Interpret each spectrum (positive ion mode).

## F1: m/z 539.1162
(539.115,999) = precursor;(193.050,611) = C10H9O4+;(377.085,359) = C16H18NaO9+ (C9H6O3 lost);
(163.039,270) = C9H7O3+;(167.070,201) = C9H11O3+;(168.063,159);
(81.034,154) = C5H5O+;(521.201,134);(107.049,111) = C7H7O+;
(215.052,111);(397.146,96);(185.021,65) = C9H6NaO3+;
(140.070,65);(359.073,60);(137.059,56);
(135.044,50) = C8H7O2+;(300.124,40);(197.042,37) = C7H10NaO5+;
(188.079,36);(273.075,33) = C15H13O5+;(339.039,33);
(396.143,31);(175.130,31);(441.916,30);
(131.048,28) = C7H8NaO+;(169.048,26) = C6H10NaO4+
-> C25H24NaO12+; most likely C25H24O12 as [M+Na]+. No structure assigned. Observed at 1.6 min.
Ranked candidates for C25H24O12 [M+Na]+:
Isochlorogenic acid A, O=C(C=Cc1ccc(O)c(O)c1)OC1CC(O)(C(=O)O)CC(OC(=O)C=Cc2ccc(O)c(O)c2)C1O (0.20)
Cynarin, O=C(C=Cc1ccc(O)c(O)c1)OC1CC(OC(=O)C=Cc2ccc(O)c(O)c2)(C(=O)O)CC(O)C1O (0.09)
1,4-Dicaffeoylquinic acid, O=C(C=Cc1ccc(O)c(O)c1)OC1C(O)CC(OC(=O)C=Cc2ccc(O)c(O)c2)(C(=O)O)CC1O (0.09)
3,4-di-O-caffeoylquinic acid, O=C(C=Cc1ccc(O)c(O)c1)OC1CC(O)(C(=O)O)CC(O)C1OC(=O)C=Cc1ccc(O)c(O)c1 (0.08)
O=C(C=Cc1ccc(O)c(O)c1)OC1CC(O)(C(=O)O)CC(O)C1OC(=O)C=Cc1cc(O)cc(O)c1 (0.08)
something else (0.46)

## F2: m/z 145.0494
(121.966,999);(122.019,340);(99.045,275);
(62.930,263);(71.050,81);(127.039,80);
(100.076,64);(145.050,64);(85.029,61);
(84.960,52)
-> The ion is C6H9O4+. Much of the strong signal is not assigned to this ion. Observed at 1.9 min.

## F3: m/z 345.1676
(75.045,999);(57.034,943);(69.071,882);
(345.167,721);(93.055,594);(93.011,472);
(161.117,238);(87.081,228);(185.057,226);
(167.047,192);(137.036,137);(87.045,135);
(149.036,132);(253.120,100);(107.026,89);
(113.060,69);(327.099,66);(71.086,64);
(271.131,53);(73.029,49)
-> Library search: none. Formula: undetermined. Small ions: 113.060 C6H9O2+, 93.055 C3H9O3+, 87.081 C5H11O+, 87.045 C4H7O2+, 75.045 C3H7O2+, 71.086 C5H11+, 69.071 C5H9+. Observed at 1.7 min.

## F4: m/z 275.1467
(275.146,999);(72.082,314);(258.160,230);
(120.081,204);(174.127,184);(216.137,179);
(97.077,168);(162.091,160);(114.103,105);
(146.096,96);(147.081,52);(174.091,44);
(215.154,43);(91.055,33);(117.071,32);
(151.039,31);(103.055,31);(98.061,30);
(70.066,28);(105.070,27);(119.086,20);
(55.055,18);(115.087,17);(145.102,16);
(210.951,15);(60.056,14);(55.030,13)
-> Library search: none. Formula: undetermined. Small ions: 146.096 C10H12N+, 145.102 C11H13+, 120.081 C8H10N+, 119.086 C9H11+, 117.071 C9H9+, 115.087 C5H11N2O+, 114.103 C5H12N3+, 105.070 C8H9+, 103.055 C8H7+, 98.061 C5H8NO+, 97.077 C5H9N2+, 91.055 C7H7+, 72.082 C4H10N+, 70.066 C4H8N+, 55.055 C4H7+. Possible markers: 120.081 (phenylalanine immonium). Observed at 2.0 min.

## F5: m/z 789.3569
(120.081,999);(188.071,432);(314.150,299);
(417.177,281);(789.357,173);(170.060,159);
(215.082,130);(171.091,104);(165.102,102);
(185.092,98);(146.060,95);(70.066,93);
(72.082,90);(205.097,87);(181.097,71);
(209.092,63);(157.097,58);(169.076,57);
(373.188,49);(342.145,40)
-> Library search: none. Formula: undetermined. Small ions: 171.091 C11H11N2+, 120.081 C8H10N+, 72.082 C4H10N+, 70.066 C4H8N+. Possible markers: 120.081 (phenylalanine immonium). Observed at 1.8 min.

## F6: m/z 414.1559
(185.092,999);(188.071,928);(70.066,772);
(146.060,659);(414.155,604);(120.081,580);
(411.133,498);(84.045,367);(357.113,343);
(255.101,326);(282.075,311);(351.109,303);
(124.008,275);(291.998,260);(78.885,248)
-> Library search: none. Formula: undetermined. Small ions: 120.081 C8H10N+, 84.045 C4H6NO+, 70.066 C4H8N+. Possible markers: 120.081 (phenylalanine immonium), 84.045 (glutamate or glutamine fragment), 70.066 (proline immonium). Observed at 1.8 min.

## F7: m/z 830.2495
(177.055,999) = C10H9O3+;(207.065,776) = C11H11O4+;(175.039,509) = C10H7O3+;
(145.028,297) = C9H5O2+;(124.039,198) = C6H6NO2+;(119.049,184) = C8H7O+;
(147.044,149) = C9H7O2+;(339.106,45)
-> Ion formula probably C39H44NO19+. Observed at 1.5 min.

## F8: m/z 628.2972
(249.112,999) = C14H17O4+;(267.122,203) = C14H19O5+;(159.080,93) = C11H11O+;
(569.057,56);(586.479,51);(137.059,48) = C8H9O2+;
(78.984,43);(459.509,43);(193.193,43);
(329.910,42)
-> C30H46NO13+; most likely C30H42O13 as [M+NH4]+. No structure assigned. Observed at 1.6 min.

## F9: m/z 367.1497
(367.150,999) = precursor;(120.081,351) = C8H10N+;(188.071,117) = C11H10NO2+ (C6H13NO5 lost);
(70.066,72) = C4H8N+;(146.060,60) = C9H8NO+;(205.097,41) = C11H13N2O2+ (C6H10O5 lost);
(131.050,38) = C9H7O+;(331.173,38);(171.092,36) = C11H11N2+ (C6H12O7 lost);
(121.085,35);(144.081,25) = C10H10N+;(215.082,24) = C12H11N2O2+ (C5H12O5 lost);
(181.098,24) = C9H13N2O2+ (C8H10O5 lost);(72.082,23) = C4H10N+;(84.045,21) = C4H6NO+;
(360.156,21);(165.103,18) = C9H13N2O+;(169.076,16) = C11H9N2+ (C6H14O7 lost);
(118.065,16) = C8H8N+;(189.074,15)
-> Ion formula probably C17H23N2O7+. The call may need more than this one scan. Observed at 1.9 min.

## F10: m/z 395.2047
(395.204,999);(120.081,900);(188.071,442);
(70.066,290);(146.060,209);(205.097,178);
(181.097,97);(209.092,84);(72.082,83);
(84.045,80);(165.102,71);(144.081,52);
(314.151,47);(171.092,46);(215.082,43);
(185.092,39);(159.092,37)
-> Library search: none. Formula: undetermined. Small ions: 171.092 C11H11N2+, 144.081 C10H10N+, 120.081 C8H10N+, 84.045 C4H6NO+, 72.082 C4H10N+, 70.066 C4H8N+. Possible markers: 120.081 (phenylalanine immonium), 70.066 (proline immonium). Observed at 1.8 min.

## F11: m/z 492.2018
(137.060,999) = C8H9O2+;(121.065,348) = C8H9O+;(175.076,288) = C11H11O2+;
(492.202,200) = precursor;(187.075,79) = C12H11O2+;(115.054,76) = C9H7+;
(205.085,72);(96.026,67);(177.053,65);
(232.124,60)
-> Ion formula probably C28H30NO7+. Observed at 1.6 min.

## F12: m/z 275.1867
(275.187,999) = precursor;(72.082,398) = C4H10N+;(120.081,314) = C8H10N+ (C7H13N3O lost);
(258.160,284) = C15H20N3O+ (NH3 lost);(174.128,246) = C12H16N+ (C3H7N3O lost);(216.137,220) = C12H16N4+•;
(162.091,212) = C10H12NO+ (C5H11N3 lost);(97.077,193) = C5H9N2+ (C10H14N2O lost);(114.103,126) = C5H12N3+ (C10H11NO lost);
(146.097,105) = C10H12N+ (C5H11N3O lost);(174.091,69) = C11H12NO+ (C4H11N3 lost);(103.055,55) = C8H7+ (C7H16N4O lost);
(215.155,52) = C14H19N2+ (CH4N2O lost);(105.071,50) = C8H9+ (C7H14N4O lost);(91.055,47) = C7H7+ (C8H16N4O lost);
(147.080,44) = C10H11O+ (C5H12N4 lost);(70.066,41) = C4H8N+;(117.070,38) = C9H9+ (C6H14N4O lost);
(151.039,38);(115.087,38) = C5H11N2O+ (C10H12N2 lost);(132.081,25) = C9H10N+ (C6H13N3O lost);
(145.066,22) = C10H9O+ (C5H14N4 lost);(98.061,21) = C5H8NO+ (C10H15N3 lost);(121.065,19) = C8H9O+ (C7H14N4 lost);
(159.091,19) = C10H11N2+ (C5H12N2O lost);(168.114,18) = C8H14N3O+ (C7H9N lost);(115.055,17) = C9H7+ (C6H16N4O lost)
-> Ion formula probably C15H23N4O+. The call may need more than this one scan. Observed at 2.0 min.
Ranked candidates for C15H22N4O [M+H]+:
CNC(=N)NCCCCNC(=O)C=Cc1ccccc1 (in silico) (0.10)
something else (0.90)

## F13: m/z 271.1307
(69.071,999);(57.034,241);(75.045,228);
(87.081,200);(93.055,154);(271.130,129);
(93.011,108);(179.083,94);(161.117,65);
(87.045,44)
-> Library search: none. Candidate ion formulas, none certain: C10H24O6P+ 0.67. The first would be C10H23O6P as [M+H]+. Under C10H24O6P+: fragment formulas: 179.083 C7H16O3P+, 161.117 C8H17O3+, 93.055 C3H9O3+, 87.081 C5H11O+, 87.045 C4H7O2+, 75.045 C3H7O2+, 69.071 C5H9+, 57.034 C3H5O+. Observed at 1.8 min.

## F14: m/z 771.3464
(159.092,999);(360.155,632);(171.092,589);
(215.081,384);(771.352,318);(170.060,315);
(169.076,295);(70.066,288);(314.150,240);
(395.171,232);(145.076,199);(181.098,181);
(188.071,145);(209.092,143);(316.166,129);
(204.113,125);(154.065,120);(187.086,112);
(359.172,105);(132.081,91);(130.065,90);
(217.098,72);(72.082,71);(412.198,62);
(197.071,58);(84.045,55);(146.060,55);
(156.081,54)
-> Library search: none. Formula: undetermined. Small ions: 171.092 C11H11N2+, 159.092 C10H11N2+, 156.081 C11H10N+, 145.076 C9H9N2+, 132.081 C9H10N+, 130.065 C9H8N+, 84.045 C4H6NO+, 72.082 C4H10N+, 70.066 C4H8N+. Possible markers: 159.092 (tryptophan immonium), 70.066 (proline immonium). Observed at 2.0 min.

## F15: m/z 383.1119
(351.086,999) = C20H15O6+ (CH4O lost);(383.112,487) = precursor;(305.080,288);
(323.091,179) = C19H15O5+ (C2H4O2 lost);(277.085,127);(322.083,111) = C19H14O5+•;
(336.062,98);(308.068,98);(333.076,87) = C20H13O5+ (CH6O2 lost);
(262.062,85);(321.074,83);(337.070,72);
(352.093,70);(234.067,64);(290.056,58);
(249.090,50);(219.080,40) = C16H11O+ (C5H8O6 lost)
-> Ion formula probably C21H19O7+. Observed at 1.9 min.

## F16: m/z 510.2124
(177.055,999) = C10H9O3+ feruloyl acylium;(121.065,431) = C8H9O+ from *CCc1ccc(O)cc1;(201.055,358) = C12H9O3+;
(145.028,305) = C9H5O2+;(312.122,256) = C18H18NO4+ from *Oc1ccc(C=CC(=O)NCCc2ccc(O)cc2)cc1OC;(510.211,237) = precursor;
(137.060,166) = C8H9O2+;(492.201,138) = C28H30NO7+ (H2O lost);(147.044,116) = C9H7O2+ coumaroyl acylium;
(192.065,111) = C10H10NO3+;(175.039,76) = C10H7O3+;(462.190,73) = C27H28NO6+ (CH4O2 lost);
(325.108,65) = C19H17O5+ (C9H15NO3 lost);(314.139,63) = C18H20NO4+ from *Oc1ccc(C=CC(=O)NCCc2ccc(O)cc2)cc1OC;(355.116,59);
(133.028,58) = C8H5O2+;(149.060,58) = C9H9O2+;(93.070,58) = C7H9+;
(213.054,47) = C13H9O3+;(119.049,47) = C8H7O+;(91.055,40) = C7H7+ benzyl/tropylium
-> Likely Erythro-canabisine H, COc1cc(C(O)C(CO)Oc2ccc(C=CC(=O)NCCc3ccc(O)cc3)cc2OC)ccc1O (C28H31NO8, [M+H]+). Class: Lignan glycosides. Observed at 2.0 min.
Ranked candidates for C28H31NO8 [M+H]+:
Erythro-canabisine H, COc1cc(C(O)C(CO)Oc2ccc(C=CC(=O)NCCc3ccc(O)cc3)cc2OC)ccc1O (0.75)
something else (0.25)

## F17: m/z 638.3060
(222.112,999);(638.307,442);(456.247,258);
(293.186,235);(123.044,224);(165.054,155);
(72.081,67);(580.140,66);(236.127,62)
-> The ion is C34H44N3O9+. Observed at 1.7 min.

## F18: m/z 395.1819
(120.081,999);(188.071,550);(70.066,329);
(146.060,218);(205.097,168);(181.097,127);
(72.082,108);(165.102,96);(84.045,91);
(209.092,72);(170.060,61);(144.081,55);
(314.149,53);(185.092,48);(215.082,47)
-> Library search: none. Candidate ion formulas, none certain: C19H27N2O7+ 0.42. Small ions: 144.081 C10H10N+, 120.081 C8H10N+, 84.045 C4H6NO+, 72.082 C4H10N+, 70.066 C4H8N+. Possible markers: 120.081 (phenylalanine immonium), 70.066 (proline immonium). Observed at 1.8 min.

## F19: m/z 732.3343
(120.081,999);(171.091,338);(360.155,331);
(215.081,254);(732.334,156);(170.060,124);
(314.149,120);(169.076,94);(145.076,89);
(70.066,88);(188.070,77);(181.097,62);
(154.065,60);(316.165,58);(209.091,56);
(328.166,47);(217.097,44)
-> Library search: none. Candidate ion formulas, none certain: C36H50N3O13+ 0.11. Small ions: 171.091 C11H11N2+, 145.076 C9H9N2+, 120.081 C8H10N+, 70.066 C4H8N+. Possible markers: 120.081 (phenylalanine immonium). Observed at 1.9 min.

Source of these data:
Organism: Solanum tuberosum
Mass spectrometer: Orbitrap
Run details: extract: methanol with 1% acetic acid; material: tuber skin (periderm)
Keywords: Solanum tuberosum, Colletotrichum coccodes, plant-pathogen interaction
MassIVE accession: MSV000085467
